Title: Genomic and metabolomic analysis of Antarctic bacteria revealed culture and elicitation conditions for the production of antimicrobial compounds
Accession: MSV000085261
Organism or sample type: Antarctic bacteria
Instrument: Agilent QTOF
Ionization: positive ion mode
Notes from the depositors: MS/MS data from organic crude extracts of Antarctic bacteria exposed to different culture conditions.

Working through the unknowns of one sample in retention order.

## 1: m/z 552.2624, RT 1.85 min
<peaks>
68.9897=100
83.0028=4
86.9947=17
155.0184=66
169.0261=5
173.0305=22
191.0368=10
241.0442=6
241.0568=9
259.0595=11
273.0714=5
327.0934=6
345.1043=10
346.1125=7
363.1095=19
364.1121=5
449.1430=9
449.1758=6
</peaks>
Composition C24H42NO13+; not identified further. Class: Carboxylic acids and derivatives. This scan alone may not settle the call. (p = 0.98).
Peak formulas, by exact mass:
  155.0184 C3H7O7+
  259.0595 C14H11O5+
  327.0934 C11H19O11+
  346.1125 C14H20NO9+
  363.1095 C11H23O13+
  449.1758 C23H29O9+

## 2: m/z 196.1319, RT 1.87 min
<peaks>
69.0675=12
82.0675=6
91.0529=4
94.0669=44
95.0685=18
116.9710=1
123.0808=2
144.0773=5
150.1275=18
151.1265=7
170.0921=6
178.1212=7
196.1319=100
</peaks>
Tentative composition C11H18NO2+.

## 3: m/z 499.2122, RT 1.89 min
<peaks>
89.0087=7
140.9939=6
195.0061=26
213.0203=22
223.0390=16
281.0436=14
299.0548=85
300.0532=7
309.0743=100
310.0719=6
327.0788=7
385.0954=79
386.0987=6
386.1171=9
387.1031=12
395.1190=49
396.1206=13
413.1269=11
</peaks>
Composition C22H36NaO11+; not identified further. This scan alone may not settle the call.

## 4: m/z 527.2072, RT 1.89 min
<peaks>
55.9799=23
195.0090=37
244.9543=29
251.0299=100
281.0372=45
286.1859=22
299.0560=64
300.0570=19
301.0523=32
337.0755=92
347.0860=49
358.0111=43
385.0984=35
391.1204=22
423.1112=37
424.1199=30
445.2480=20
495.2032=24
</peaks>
C23H36NaO12+; most likely C23H36O12 as [M+Na]+. No structure assigned. This ion alone may not settle the call. (p = 0.82).
Peak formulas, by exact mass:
  299.0560 C7H16NaO11+

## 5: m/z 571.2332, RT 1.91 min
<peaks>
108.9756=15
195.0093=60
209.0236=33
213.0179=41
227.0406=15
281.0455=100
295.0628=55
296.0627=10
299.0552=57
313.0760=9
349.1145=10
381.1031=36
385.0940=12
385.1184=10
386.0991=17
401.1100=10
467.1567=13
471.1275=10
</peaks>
C25H40NaO13+; most likely C25H40O13 as [M+Na]+. No structure assigned. Class: Carboxylic acids and derivatives. This scan alone may not settle the call. (p = 0.92).
Peak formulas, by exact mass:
  108.9756 CHO6+
  195.0093 C3H8NaO8+
  227.0406 C6H11O9+
  349.1145 C14H21O10+
  381.1031 C14H21O12+
  401.1100 C17H21O11+
Possible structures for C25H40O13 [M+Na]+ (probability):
  COC(=O)CC(C)OC(=O)CC(C)OC(=O)CC(C)OC(=O)CC(C)OC(=O)CC(C)OC(=O)CC(C)O (in silico) 16%
  CCC(O)C(=O)OC(CC)C(=O)OC(CC)C(=O)OC(CC)C(=O)OC(CC)C(=O)OC(CC)C(=O)OC 3%
  none of these 81%

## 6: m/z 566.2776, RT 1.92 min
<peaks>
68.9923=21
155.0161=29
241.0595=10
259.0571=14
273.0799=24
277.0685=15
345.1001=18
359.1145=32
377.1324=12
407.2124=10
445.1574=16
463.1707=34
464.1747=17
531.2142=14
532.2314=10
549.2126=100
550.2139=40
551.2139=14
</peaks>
Composition C25H44NO13+; not identified further. This scan alone may not settle the call.

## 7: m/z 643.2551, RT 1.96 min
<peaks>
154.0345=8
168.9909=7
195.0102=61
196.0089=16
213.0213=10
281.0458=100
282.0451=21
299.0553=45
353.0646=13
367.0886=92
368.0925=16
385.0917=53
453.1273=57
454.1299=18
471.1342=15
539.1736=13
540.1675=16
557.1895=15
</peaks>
[M+Na]+ of C28H44O15, probably CC(O)CC(=O)OC(C)CC(=O)OC(C)CC(=O)OC(C)CC(=O)OC(C)CC(=O)OC(C)CC(=O)OC(C)CC(=O)O. Class: Carboxylic acids and derivatives. This scan alone may not settle the call. (p = 0.75).
Peak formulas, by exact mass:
  195.0102 C3H8NaO8+
  213.0213 C5H9O9+
  367.0886 C13H19O12+
  385.0917 C11H22NaO13+
Possible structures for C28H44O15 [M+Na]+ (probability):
  CC(O)CC(=O)OC(C)CC(=O)OC(C)CC(=O)OC(C)CC(=O)OC(C)CC(=O)OC(C)CC(=O)OC(C)CC(=O)O 75%
  none of these 25%

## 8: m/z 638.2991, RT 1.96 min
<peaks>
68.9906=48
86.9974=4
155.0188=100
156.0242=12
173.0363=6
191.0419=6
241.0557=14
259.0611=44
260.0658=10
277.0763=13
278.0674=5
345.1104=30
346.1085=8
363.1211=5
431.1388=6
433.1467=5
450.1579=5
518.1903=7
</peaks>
Tentatively CC(O)CC(=O)OC(C)CC(=O)OC(C)CC(=O)OC(C)CC(=O)OC(C)CC(=O)OC(C)CC(=O)OC(C)CC(=O)O (C28H44O15, [M+NH4]+). Class: Carboxylic acids and derivatives. This scan alone may not settle the call. (p = 0.70).
Peak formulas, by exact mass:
  155.0188 C3H7O7+
  241.0557 C7H13O9+
  259.0611 C14H11O5+
  277.0763 C7H17O11+
  278.0674 C13H12NO6+
  345.1104 C22H17O4+
  346.1085 C21H16NO4+
  431.1388 C15H27O14+
  450.1579 C18H28NO12+
Possible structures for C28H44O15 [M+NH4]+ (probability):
  CC(O)CC(=O)OC(C)CC(=O)OC(C)CC(=O)OC(C)CC(=O)OC(C)CC(=O)OC(C)CC(=O)OC(C)CC(=O)O 70%
  none of these 30%

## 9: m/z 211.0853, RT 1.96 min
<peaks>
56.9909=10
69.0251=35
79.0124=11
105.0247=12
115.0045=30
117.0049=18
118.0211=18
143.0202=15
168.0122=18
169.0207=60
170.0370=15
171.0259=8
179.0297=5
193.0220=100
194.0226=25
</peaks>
Composition C13H11N2O+; not identified further. This scan alone may not settle the call.

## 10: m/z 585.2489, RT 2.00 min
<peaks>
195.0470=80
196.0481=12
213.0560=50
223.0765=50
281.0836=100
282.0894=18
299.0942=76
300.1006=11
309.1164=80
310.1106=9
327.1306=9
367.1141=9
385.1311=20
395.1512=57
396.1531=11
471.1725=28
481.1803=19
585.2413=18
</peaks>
C26H42NaO13+; most likely C26H42O13 as [M+Na]+. No structure assigned. Class: Carboxylic acids and derivatives. This scan alone may not settle the call. (p = 0.93).
Peak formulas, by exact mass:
  213.0560 C13H9O3+
  223.0765 C15H11O2+
  299.0942 C10H19O10+
  327.1306 C12H23O10+
Possible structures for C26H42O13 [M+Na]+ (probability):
  CCOC(=O)CC(C)OC(=O)CC(C)OC(=O)CC(C)OC(=O)CC(C)OC(=O)CC(C)OC(=O)CC(C)O (in silico) 14%
  none of these 86%

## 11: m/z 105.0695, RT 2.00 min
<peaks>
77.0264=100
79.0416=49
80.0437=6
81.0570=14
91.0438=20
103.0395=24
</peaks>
Tentative composition C8H9+.

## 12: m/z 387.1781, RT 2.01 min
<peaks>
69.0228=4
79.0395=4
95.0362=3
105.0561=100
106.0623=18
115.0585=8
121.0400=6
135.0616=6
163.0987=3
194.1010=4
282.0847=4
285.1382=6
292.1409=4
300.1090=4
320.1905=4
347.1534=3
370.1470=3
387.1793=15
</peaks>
Tentative composition C22H27O6+. This scan alone may not settle the call. Some main peaks are unassigned, so the spectrum may be mixed.

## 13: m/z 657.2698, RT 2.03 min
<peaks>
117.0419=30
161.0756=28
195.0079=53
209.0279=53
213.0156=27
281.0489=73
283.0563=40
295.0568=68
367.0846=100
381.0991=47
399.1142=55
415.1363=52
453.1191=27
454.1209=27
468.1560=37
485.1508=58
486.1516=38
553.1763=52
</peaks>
C29H46NaO15+; most likely C29H46O15 as [M+Na]+. No structure assigned. Class: Carboxylic acids and derivatives. This ion alone may not settle the call. (p = 0.74).
Peak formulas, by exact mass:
  399.1142 C14H23O13+

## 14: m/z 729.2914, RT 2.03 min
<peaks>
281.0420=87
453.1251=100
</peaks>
C32H50NaO17+; most likely C32H50O17 as [M+Na]+. No structure assigned. Class: Carboxylic acids and derivatives. This scan alone may not settle the call. (p = 0.88).
Peak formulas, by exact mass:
  453.1251 C17H25O14+
Possible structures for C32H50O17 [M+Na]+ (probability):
  CC(O)CC(=O)OC(C)CC(=O)OC(C)CC(=O)OC(C)CC(=O)OC(C)CC(=O)OC(C)CC(=O)OC(C)CC(=O)OC(C)CC(=O)O (in silico) 17%
  none of these 83%

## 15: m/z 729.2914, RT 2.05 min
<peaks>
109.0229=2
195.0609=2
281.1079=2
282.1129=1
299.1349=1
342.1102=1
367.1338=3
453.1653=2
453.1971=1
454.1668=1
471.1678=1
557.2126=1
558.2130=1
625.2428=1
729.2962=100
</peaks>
C32H50NaO17+; most likely C32H50O17 as [M+Na]+. No structure assigned. Class: Carboxylic acids and derivatives. This scan alone may not settle the call. (p = 0.93).
Peak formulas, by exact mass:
  195.0609 C8H12NaO4+
  299.1349 C11H23O9+
  729.2962 precursor
Possible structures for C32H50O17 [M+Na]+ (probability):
  CC(O)CC(=O)OC(C)CC(=O)OC(C)CC(=O)OC(C)CC(=O)OC(C)CC(=O)OC(C)CC(=O)OC(C)CC(=O)OC(C)CC(=O)O (in silico) 21%
  none of these 79%
